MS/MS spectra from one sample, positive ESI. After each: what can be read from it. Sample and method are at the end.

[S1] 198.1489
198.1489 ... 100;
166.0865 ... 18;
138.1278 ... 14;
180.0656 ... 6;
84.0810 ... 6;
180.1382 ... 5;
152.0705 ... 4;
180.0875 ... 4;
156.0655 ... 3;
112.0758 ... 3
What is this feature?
Composition C11H20NO2+; not identified further. tR 2.2 min.

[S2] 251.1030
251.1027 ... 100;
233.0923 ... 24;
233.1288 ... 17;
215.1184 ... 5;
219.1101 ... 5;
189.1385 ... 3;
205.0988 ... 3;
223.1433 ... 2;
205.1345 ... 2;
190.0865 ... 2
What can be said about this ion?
Composition C12H15N2O4+; not identified further. tR 2.2 min.

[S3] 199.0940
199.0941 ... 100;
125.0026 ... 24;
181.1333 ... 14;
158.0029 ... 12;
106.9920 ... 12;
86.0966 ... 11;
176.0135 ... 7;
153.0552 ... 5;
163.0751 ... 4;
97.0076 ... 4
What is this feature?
Small ions: 153.0552 C8H9O3+. tR 2.3 min.

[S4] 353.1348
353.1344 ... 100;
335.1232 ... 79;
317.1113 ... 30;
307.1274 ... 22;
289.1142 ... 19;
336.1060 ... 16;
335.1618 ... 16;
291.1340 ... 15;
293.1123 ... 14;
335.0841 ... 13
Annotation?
Ion formula probably C16H21N2O7+. tR 2.3 min.

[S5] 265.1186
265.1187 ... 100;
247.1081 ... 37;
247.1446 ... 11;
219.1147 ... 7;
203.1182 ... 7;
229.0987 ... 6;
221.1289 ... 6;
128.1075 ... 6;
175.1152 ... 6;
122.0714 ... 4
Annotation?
Ion formula probably C13H17N2O4+. tR 2.3 min.
Assigned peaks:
- 265.1187 = C13H17N2O4+ (precursor)
- 247.1081 = C13H15N2O3+ loss of H2O
- 221.1289 = C12H17N2O2+ loss of CO2
- 203.1182 = C12H15N2O+ loss of CH2O3
- 128.1075 = C7H14NO+

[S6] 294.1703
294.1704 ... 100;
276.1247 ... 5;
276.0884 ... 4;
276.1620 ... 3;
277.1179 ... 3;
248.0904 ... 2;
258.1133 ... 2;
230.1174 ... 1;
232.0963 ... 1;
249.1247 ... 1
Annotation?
Ion formula probably C16H24NO4+. tR 2.4 min.

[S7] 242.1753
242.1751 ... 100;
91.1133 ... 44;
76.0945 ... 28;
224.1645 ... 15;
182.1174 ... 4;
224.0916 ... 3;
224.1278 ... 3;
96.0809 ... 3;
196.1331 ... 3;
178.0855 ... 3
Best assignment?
Composition C13H24NO3+; not identified further. A better scan would help confirm this. tR 2.4 min.

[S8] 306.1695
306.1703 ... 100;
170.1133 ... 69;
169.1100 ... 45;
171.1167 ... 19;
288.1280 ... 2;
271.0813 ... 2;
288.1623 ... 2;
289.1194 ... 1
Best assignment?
Ion formula probably C17H24NO4+. A better scan would help confirm this. tR 2.4 min.

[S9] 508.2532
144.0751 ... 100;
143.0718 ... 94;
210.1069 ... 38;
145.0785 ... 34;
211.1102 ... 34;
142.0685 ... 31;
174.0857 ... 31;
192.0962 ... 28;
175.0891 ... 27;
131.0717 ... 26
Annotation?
Unknown. tR 2.4 min.

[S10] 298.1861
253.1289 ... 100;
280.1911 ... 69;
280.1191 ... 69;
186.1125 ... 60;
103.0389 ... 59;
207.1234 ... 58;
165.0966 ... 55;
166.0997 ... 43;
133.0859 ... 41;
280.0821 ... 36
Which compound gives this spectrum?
Composition C12H28NO7+; not identified further. A better scan would help confirm this. tR 2.5 min.
Assigned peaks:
- 253.1289 = C10H21O7+ loss of C2H7N
- 207.1234 = C9H19O5+ loss of C3H9NO2
- 186.1125 = C9H16NO3+
- 166.0997 = C10H14O2+•
- 133.0859 = C6H13O3+
- 103.0389 = C4H7O3+

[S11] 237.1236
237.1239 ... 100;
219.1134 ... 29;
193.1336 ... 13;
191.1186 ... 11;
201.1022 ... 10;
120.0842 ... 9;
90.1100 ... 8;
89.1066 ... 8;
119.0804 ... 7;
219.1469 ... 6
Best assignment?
C12H17N2O3+; most likely C12H16N2O3 as [M+H]+. No structure assigned. tR 2.5 min.
Assigned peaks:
- 237.1239 = C12H17N2O3+ (precursor)
- 219.1134 = C12H15N2O2+ loss of H2O
- 201.1022 = C12H13N2O+ loss of 2 H2O
- 193.1336 = C11H17N2O+ loss of CO2
- 191.1186 = C11H15N2O+ loss of CH2O2
- 89.1066 = C4H13N2+

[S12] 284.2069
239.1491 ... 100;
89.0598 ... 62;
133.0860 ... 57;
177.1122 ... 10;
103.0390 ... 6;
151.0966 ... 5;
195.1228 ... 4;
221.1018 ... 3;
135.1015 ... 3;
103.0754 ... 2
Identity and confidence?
Tentatively 3,6,9,12,15-Pentaoxaheptadecan-1-ol, CCOCCOCCOCCOCCOCCO (C12H26O6, [M+NH4]+). tR 2.5 min.
Assigned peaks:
- 239.1491 = C10H23O6+ loss of C2H7N
- 195.1228 = C8H19O5+ loss of C4H11NO
- 151.0966 = C6H15O4+
- 133.0860 = C6H13O3+
- 103.0390 = C4H7O3+
- 89.0598 = C4H9O2+
Candidates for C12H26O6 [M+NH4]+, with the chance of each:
- 0.54 3,6,9,12,15-Pentaoxaheptadecan-1-ol, CCOCCOCCOCCOCCOCCO
- 0.46 none of these

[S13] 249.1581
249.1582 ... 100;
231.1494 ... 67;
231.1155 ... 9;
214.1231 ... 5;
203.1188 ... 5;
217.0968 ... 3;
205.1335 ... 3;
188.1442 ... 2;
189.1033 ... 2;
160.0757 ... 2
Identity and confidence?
Ion formula probably C12H22N2NaO2+. Another ion of the same compound would help confirm this. tR 2.5 min.

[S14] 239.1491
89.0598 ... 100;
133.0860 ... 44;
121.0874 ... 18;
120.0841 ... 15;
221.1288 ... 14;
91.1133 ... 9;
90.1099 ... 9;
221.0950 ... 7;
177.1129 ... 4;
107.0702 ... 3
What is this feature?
C10H23O6+; most likely C10H22O6 as [M+H]+. No structure assigned. Class: Organooxygen compounds. A better scan would help confirm this. tR 2.5 min.
Assigned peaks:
- 177.1129 = C8H17O4+ loss of C2H6O2
- 133.0860 = C6H13O3+
- 89.0598 = C4H9O2+
Candidates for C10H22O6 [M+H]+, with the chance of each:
- 0.30 pentaethylene glycol, OCCOCCOCCOCCOCCO
- 0.70 none of these

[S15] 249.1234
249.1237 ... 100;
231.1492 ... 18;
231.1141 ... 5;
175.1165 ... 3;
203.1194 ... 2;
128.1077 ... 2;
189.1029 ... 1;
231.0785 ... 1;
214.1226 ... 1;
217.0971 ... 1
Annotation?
Composition C13H17N2O3+; not identified further. tR 2.5 min.

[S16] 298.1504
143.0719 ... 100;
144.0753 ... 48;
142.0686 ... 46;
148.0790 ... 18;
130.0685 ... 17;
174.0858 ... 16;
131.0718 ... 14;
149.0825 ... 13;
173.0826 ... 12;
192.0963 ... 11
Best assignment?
Small ions: 149.0825 C7H9N4+. tR 2.5 min.

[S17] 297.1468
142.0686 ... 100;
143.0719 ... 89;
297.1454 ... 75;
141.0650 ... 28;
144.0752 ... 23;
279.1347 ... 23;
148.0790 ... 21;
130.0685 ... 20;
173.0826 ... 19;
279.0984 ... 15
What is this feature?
Small ions: 173.0826 C9H9N4+. tR 2.6 min.

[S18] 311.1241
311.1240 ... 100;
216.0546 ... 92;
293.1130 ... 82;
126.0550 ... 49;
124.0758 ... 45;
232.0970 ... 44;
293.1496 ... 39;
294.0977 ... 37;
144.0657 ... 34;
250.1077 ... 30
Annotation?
Composition C14H19N2O6+; not identified further. A better scan would help confirm this. tR 2.6 min.
Assigned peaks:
- 311.1240 = C14H19N2O6+ (precursor)
- 294.0977 = C14H16NO6+ loss of NH3
- 293.1130 = C14H17N2O5+ loss of H2O
- 250.1077 = C13H16NO4+ loss of CH3NO2
- 232.0970 = C13H14NO3+ loss of CH5NO3
- 144.0657 = C6H10NO3+
- 126.0550 = C6H8NO2+
- 124.0758 = C7H10NO+

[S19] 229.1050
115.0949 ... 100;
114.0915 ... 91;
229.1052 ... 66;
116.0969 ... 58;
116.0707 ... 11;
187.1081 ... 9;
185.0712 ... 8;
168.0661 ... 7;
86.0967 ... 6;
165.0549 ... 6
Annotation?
Small ions: 168.0661 C8H10NO3+, 86.0967 C5H12N+. tR 2.7 min.

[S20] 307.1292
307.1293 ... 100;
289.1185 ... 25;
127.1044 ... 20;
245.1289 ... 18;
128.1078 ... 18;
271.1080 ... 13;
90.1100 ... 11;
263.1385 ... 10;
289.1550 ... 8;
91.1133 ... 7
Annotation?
Ion formula probably C15H19N2O5+. tR 2.7 min.
Assigned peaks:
- 307.1293 = C15H19N2O5+ (precursor)
- 289.1185 = C15H17N2O4+ loss of H2O
- 271.1080 = C15H15N2O3+ loss of 2 H2O
- 263.1385 = C14H19N2O3+ loss of CO2
- 245.1289 = C14H17N2O2+ loss of CH2O3
- 128.1078 = C7H14NO+

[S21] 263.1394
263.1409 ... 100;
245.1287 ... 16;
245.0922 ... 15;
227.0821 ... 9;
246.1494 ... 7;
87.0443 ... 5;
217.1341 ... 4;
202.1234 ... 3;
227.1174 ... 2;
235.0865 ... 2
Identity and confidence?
Losses from the precursor: H2O to 245.1287, 2 H2O to 227.1174, CH2O2 to 217.1341. Small ions: 87.0443 C4H7O2+. tR 2.7 min.

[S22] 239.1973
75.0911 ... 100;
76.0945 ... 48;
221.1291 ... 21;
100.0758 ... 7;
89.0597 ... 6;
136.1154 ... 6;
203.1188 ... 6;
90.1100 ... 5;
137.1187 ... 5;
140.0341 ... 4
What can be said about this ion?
Small ions: 89.0597 C4H9O2+. tR 2.7 min.

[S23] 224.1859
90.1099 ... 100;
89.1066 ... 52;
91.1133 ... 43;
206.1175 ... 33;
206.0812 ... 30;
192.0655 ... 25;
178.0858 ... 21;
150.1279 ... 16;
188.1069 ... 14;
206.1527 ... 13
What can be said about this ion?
Ion formula probably C10H26NO4+. This spectrum alone may not be enough to confirm it. tR 2.7 min.

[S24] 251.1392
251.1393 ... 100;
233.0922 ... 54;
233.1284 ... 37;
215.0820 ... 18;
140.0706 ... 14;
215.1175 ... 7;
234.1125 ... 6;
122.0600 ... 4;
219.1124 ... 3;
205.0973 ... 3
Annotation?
C13H19N2O3+; most likely C13H18N2O3 as [M+H]+. No structure assigned. tR 2.8 min.

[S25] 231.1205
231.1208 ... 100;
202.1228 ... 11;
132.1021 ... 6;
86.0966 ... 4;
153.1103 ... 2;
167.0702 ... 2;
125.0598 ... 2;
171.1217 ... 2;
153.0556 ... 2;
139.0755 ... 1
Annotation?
Small ions: 86.0966 C5H12N+. Commonly read as 86.0966 (leucine or isoleucine immonium), though other structures fit. tR 2.8 min.

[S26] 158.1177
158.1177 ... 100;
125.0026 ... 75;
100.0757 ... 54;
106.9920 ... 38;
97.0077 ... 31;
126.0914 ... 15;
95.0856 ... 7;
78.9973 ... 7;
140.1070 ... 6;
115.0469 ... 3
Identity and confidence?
Composition C8H16NO2+; not identified further. tR 2.8 min.

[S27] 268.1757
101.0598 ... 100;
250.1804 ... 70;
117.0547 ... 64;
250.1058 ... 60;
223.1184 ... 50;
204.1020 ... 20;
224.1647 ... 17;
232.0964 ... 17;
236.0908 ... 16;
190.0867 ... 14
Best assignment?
C11H26NO6+; most likely C11H22O6 as [M+NH4]+. No structure assigned. tR 2.8 min.

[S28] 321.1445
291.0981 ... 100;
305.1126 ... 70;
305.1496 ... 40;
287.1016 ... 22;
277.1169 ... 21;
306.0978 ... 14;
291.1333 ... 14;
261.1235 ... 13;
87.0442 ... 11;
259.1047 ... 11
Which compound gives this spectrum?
C16H21N2O5+; most likely C16H20N2O5 as [M+H]+. No structure assigned. tR 2.8 min.
Assigned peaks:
- 305.1126 = C15H17N2O5+ loss of CH4
- 291.1333 = C15H19N2O4+ loss of CH2O
- 291.0981 = C14H15N2O5+ loss of C2H6
- 261.1235 = C14H17N2O3+ loss of C2H4O2
- 87.0442 = C4H7O2+

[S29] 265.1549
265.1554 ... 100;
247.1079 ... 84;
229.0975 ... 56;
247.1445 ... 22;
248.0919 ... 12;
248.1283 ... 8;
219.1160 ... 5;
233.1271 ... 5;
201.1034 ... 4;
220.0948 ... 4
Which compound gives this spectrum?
Composition C14H21N2O3+; not identified further. A better scan would help confirm this. tR 2.9 min.

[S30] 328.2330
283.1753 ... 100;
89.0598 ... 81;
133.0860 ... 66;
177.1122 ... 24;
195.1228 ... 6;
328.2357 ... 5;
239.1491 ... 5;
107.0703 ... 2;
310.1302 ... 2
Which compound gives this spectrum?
Tentatively CCOCCOCCOCCOCCOCCOCCO (C14H30O7, [M+NH4]+). Class: Organooxygen compounds. tR 2.9 min.
Assigned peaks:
- 328.2357 = C14H34NO7+ (precursor)
- 283.1753 = C12H27O7+ loss of C2H7N
- 239.1491 = C10H23O6+ loss of C4H11NO
- 195.1228 = C8H19O5+
- 177.1122 = C8H17O4+
- 133.0860 = C6H13O3+
- 89.0598 = C4H9O2+
Candidates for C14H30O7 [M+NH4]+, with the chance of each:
- 0.63 CCOCCOCCOCCOCCOCCOCCO
- 0.37 none of these

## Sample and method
Source given for the study: environmental samples
Mass spectrometer: Q Exactive
Setting: dark incubation experiment
Material: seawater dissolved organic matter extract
Time: initial
Extract: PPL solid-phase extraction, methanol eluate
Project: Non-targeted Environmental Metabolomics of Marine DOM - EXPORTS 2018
